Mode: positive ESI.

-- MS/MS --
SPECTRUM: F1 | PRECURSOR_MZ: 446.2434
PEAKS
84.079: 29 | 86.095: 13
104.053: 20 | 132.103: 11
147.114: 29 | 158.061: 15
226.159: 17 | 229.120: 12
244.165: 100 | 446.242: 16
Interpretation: Ion C19H36N5O5S+, likely [M+H]+ of C19H35N5O5S; structure open. Likely class: Polypeptides. This scan alone may not settle the call. Confidence 0.91. RT 0.5 min.
Annotated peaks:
84.079: C5H10N+
86.095: C5H12N+
104.053: C4H10NS+
147.114: C6H15N2O2+
158.061: C10H8NO+
226.159: C16H20N+
229.120: C15H17O2+
244.165: C11H22N3O3+
446.242: C19H36N5O5S+ precursor
Ranked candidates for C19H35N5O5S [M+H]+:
CSCCC(N)C(=O)NC(C)C(=O)N1CCCC1C(=O)NC(CCCCN)C(=O)O (in silico) 19%
not listed 81%

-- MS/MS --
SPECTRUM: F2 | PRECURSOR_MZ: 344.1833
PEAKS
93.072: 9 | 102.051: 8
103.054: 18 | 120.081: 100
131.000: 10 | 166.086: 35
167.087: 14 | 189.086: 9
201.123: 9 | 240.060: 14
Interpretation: Tentative composition C18H27NNaO4+. Confidence 0.58. RT 0.9 min.
Annotated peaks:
103.054: C8H7+
120.081: C8H10N+
166.086: C9H12NO2+ loss of C9H15NaO2
189.086: C10H14NaO2+ loss of C8H13NO2
201.123: C12H18NaO+ loss of C6H9NO3

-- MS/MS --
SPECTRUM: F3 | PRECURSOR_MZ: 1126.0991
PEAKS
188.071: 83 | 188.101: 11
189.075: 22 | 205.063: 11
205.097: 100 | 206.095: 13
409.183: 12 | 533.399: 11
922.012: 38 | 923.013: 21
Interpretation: Mass differences fit C8H13NO5 to 923.013. RT 2.4 min.

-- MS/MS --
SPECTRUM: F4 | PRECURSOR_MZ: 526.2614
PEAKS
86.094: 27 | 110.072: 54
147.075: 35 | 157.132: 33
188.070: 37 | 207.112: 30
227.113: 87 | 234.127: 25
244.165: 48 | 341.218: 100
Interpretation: Small ions: 147.075 C5H11N2O3+. Ranked ion formulas (unconfirmed): C28H34F2N5O3+ 0.09. RT 2.5 min.

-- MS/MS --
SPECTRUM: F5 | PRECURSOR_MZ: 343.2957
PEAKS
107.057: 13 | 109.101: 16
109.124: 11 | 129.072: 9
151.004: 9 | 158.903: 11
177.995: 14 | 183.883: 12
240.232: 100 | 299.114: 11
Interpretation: Tentative composition C19H39N2O3+. Likely class: Carboxylic acids and derivatives. Confidence 0.90. RT 5.5 min.
Annotated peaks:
109.101: C8H13+
240.232: C15H30NO+ loss of C4H9NO2

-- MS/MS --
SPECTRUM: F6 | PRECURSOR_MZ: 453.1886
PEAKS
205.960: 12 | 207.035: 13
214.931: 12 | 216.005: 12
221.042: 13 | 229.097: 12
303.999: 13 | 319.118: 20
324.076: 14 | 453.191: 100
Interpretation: Tentative composition C24H30NaO7+. Another ion of the same compound would help confirm this. RT 5.8 min.

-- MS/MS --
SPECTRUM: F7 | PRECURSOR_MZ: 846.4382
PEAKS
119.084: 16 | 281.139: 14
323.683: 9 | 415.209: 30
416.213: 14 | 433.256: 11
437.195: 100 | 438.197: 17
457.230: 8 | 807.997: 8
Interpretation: Tentative composition C48H64NO12+. Another ion of the same compound would help confirm this. Confidence 0.68. RT 6.2 min.
Annotated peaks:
119.084: C9H11+
281.139: C15H21O5+
415.209: C24H31O6+
433.256: C25H37O6+
437.195: C26H29O6+

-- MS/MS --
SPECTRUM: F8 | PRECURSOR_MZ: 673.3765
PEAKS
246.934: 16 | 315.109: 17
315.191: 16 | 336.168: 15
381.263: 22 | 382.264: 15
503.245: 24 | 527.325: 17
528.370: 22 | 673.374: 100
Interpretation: Tentative composition C32H58NaO13+. This scan alone may not settle the call. RT 6.9 min.

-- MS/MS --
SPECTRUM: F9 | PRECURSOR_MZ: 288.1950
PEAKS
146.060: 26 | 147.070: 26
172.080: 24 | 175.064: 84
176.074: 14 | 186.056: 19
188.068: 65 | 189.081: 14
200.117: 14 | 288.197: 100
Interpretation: Ion formula C18H26NO2+; adduct and structure open. Some main peaks are unassigned, so the spectrum may be mixed. RT 7.8 min.

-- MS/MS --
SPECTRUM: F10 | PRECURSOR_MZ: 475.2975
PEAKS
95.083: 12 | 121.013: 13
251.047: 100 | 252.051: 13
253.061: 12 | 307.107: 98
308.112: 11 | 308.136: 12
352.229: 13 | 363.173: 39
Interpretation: Tentative composition C28H44O4P+. Likely class: Organic phosphoric acids and derivatives. Confidence 0.60. RT 8.3 min.
Annotated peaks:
253.061: C12H14O4P+
307.107: C16H20O4P+ loss of C12H24
363.173: C20H28O4P+ loss of C8H16
Ranked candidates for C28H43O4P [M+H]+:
CC(C)(C)CC(C)(C)c1ccc(OP(=O)(O)Oc2ccc(C(C)(C)CC(C)(C)C)cc2)cc1 29%
bis(4-tert-butylphenyl) 2-ethylhexyl phosphate, CCCCC(CC)COP(=O)(Oc1ccc(C(C)(C)C)cc1)Oc1ccc(C(C)(C)C)cc1 10%
bis(2,4-ditert-butylphenyl) hydrogen phosphate, CC(C)(C)c1ccc(OP(=O)(O)Oc2ccc(C(C)(C)C)cc2C(C)(C)C)c(C(C)(C)C)c1 7%
bis(4-octylphenyl) hydrogen phosphate, CCCCCCCCc1ccc(OP(=O)(O)Oc2ccc(CCCCCCCC)cc2)cc1 4%
not listed 50%

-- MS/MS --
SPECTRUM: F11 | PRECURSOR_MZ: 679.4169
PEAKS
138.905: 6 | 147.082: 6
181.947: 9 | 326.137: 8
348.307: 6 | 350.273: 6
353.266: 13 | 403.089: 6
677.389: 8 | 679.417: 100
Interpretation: Tentative composition C39H60NaO8+. Another ion of the same compound would help confirm this. RT 8.5 min.

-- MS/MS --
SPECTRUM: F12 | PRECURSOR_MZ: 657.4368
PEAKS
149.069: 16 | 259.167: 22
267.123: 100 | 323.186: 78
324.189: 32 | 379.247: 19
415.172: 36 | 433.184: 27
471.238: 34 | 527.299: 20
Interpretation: Tentative composition C39H61O8+. Confidence 0.61. RT 8.6 min.
Annotated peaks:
259.167: C17H23O2+
267.123: C14H19O5+
323.186: C18H27O5+
379.247: C22H35O5+
415.172: C23H27O7+
433.184: C23H29O8+
471.238: C27H35O7+ loss of C12H26O
527.299: C31H43O7+ loss of C8H18O
Ranked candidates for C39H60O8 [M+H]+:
CC(C)(C)c1cc(CCC(=O)OCC(CO)(CO)COC(=O)CCc2cc(C(C)(C)C)c(O)c(C(C)(C)C)c2)cc(C(C)(C)C)c1O 48%
not listed 52%

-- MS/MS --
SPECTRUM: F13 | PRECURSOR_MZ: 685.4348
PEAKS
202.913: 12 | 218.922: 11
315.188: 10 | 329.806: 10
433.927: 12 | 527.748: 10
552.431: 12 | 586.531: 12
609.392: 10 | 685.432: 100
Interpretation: Ion formula C42H63NaO4P+; adduct and structure open. Another ion of the same compound would help confirm this. RT 8.9 min.

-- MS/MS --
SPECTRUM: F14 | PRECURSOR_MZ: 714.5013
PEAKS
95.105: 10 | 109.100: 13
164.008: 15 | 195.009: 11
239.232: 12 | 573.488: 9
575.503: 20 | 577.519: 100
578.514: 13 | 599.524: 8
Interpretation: Ion C37H74NNaO8P+, likely [M+Na]+ of C37H74NO8P; structure open. This scan alone may not settle the call. Confidence 0.72. RT 9.3 min.
Annotated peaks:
109.100: C8H13+
164.008: C2H8NNaO4P+

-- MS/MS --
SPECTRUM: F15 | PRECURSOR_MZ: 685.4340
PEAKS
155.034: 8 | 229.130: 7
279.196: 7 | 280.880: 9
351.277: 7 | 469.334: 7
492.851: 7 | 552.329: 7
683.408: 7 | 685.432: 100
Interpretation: Ion formula C42H63NaO4P+; adduct and structure open. Another ion of the same compound would help confirm this. RT 9.5 min.

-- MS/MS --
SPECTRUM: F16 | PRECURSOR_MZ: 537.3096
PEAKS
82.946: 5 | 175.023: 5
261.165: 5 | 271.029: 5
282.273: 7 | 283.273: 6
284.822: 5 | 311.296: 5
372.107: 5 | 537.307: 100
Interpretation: Tentative composition C31H47NaO4P+. Another ion of the same compound would help confirm this. RT 9.6 min.

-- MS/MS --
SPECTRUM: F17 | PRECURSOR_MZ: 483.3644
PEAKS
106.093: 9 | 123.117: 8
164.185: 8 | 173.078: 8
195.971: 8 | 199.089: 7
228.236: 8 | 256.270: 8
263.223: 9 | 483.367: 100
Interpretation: Tentative composition C26H52NaO6+. Another ion of the same compound would help confirm this. RT 9.7 min.

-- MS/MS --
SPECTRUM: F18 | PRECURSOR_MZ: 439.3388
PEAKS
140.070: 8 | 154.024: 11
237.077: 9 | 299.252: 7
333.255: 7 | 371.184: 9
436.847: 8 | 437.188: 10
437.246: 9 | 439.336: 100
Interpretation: Tentative composition C24H48NaO5+. Another ion of the same compound would help confirm this. RT 9.7 min.

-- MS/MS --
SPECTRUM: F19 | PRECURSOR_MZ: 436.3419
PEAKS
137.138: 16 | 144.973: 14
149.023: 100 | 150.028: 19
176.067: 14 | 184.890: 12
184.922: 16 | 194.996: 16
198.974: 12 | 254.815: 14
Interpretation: Ion formula C26H46NO4+; adduct and structure open. Some main peaks are unassigned, so the spectrum may be mixed. RT 9.8 min.

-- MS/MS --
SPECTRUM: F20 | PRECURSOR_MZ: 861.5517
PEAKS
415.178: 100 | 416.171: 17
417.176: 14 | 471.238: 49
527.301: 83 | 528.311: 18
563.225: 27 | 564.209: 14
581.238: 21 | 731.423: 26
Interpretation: Unknown. RT 10.1 min.

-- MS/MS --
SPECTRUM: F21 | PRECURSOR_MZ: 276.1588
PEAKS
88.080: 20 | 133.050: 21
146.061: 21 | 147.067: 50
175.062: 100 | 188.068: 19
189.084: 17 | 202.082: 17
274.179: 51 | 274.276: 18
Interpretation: Ion C16H22NO3+, likely [M+H]+ of C16H21NO3; structure open. Some main peaks are unassigned, so the spectrum may be mixed. RT 10.2 min.

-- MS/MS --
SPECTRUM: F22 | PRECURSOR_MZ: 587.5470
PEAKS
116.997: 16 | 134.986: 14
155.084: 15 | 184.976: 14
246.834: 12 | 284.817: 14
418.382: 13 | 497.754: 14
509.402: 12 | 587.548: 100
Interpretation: Tentative composition C36H72N2NaO2+. Another ion of the same compound would help confirm this. Some main peaks are unassigned, so the spectrum may be mixed. RT 10.3 min.

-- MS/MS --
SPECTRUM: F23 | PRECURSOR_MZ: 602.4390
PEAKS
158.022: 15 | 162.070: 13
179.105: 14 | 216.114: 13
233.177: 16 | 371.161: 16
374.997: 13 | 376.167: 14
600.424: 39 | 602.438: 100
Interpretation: Tentative composition C34H61NNaO6+. This scan alone may not settle the call. RT 10.4 min.

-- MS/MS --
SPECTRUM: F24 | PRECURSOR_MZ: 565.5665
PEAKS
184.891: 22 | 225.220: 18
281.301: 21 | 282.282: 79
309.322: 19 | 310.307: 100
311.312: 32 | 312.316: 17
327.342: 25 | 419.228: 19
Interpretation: Tentative composition C36H73N2O2+. Some main peaks are unassigned, so the spectrum may be mixed. RT 10.4 min.

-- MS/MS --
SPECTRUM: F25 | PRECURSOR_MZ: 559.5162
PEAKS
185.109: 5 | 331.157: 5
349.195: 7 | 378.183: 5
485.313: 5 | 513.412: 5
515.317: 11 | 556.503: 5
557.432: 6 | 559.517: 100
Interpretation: Tentative composition C34H68N2NaO2+. Another ion of the same compound would help confirm this. RT 10.5 min.

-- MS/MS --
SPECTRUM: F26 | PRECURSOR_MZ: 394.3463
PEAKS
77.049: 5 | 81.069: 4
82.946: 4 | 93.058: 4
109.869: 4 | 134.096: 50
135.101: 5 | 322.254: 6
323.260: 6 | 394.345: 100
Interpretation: Likely DODPA, CC(C)(C)CC(C)(C)c1ccc(Nc2ccc(C(C)(C)CC(C)(C)C)cc2)cc1 (C28H43N, [M+H]+). Likely class: Benzene and substituted derivatives. Confidence 0.79. RT 10.6 min.
Annotated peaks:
81.069: C6H9+
134.096: C9H12N+
322.254: C23H32N+ loss of C5H12
394.345: C28H44N+ precursor
Ranked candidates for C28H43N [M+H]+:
DODPA, CC(C)(C)CC(C)(C)c1ccc(Nc2ccc(C(C)(C)CC(C)(C)C)cc2)cc1 79%
not listed 21%

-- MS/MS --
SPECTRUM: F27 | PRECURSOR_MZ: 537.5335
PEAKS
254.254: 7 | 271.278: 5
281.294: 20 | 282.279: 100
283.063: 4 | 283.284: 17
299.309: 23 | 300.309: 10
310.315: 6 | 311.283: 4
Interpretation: Ion C34H69N2O2+, likely [M+H]+ of C34H68N2O2; structure open. This scan alone may not settle the call. Confidence 0.77. RT 10.6 min.
Annotated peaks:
281.294: C18H37N2+
282.279: C18H36NO+
Ranked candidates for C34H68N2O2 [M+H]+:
N-[2-(hexadecanoylamino)ethyl]hexadecanamide, CCCCCCCCCCCCCCCC(=O)NCCNC(=O)CCCCCCCCCCCCCCC 28%
2-hexyl-N-[2-(2-hexyldecanoylamino)ethyl]decanamide, CCCCCCCCC(CCCCCC)C(=O)NCCNC(=O)C(CCCCCC)CCCCCCCC 3%
not listed 69%

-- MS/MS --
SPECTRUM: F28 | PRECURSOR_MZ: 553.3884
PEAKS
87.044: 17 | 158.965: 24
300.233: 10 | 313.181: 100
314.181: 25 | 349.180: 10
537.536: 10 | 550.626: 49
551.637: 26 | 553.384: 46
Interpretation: Tentative composition C33H54NaO5+. This scan alone may not settle the call. RT 10.9 min.

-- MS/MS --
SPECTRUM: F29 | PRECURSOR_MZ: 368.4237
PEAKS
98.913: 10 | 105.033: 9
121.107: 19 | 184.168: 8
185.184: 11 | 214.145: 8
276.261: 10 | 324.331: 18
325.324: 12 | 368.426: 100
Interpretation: Tentative composition C25H54N+. This scan alone may not settle the call. RT 10.9 min.

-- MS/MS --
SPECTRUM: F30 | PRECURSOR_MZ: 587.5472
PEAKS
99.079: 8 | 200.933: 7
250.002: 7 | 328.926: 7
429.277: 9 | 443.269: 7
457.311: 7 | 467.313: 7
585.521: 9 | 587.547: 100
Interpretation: Tentative composition C36H72N2NaO2+. Another ion of the same compound would help confirm this. RT 11.0 min.

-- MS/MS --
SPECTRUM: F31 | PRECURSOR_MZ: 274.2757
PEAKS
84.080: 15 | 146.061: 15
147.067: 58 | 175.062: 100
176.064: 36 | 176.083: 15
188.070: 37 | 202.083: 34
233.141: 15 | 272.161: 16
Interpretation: Tentative composition C16H36NO2+. This scan alone may not settle the call. Some main peaks are unassigned, so the spectrum may be mixed. RT 11.0 min.

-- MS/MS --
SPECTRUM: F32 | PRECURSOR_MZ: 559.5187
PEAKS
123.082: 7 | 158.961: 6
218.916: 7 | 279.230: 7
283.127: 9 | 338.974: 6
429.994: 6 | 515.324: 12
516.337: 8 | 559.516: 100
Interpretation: Tentative composition C34H68N2NaO2+. Another ion of the same compound would help confirm this. RT 11.1 min.

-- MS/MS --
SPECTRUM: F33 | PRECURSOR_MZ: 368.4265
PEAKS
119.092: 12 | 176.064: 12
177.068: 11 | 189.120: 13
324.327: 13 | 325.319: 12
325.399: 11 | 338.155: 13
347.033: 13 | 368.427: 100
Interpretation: Tentative composition C25H54N+. This scan alone may not settle the call. Some main peaks are unassigned, so the spectrum may be mixed. RT 11.4 min.

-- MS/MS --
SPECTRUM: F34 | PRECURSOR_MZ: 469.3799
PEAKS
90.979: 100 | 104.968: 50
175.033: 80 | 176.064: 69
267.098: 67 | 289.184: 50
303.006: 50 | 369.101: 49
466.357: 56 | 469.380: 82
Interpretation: Unassigned. RT 11.5 min.

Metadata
Species named by the depositors: Homo sapiens
Mass spectrometer: maXis
Preparation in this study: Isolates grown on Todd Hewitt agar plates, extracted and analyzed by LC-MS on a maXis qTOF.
Medium: Todd Hewitt agar
Material: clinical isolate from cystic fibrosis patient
Data set: CF Strains Todd Hewitt Agar
Tags: Cystic fibrosis, bacterial isolates
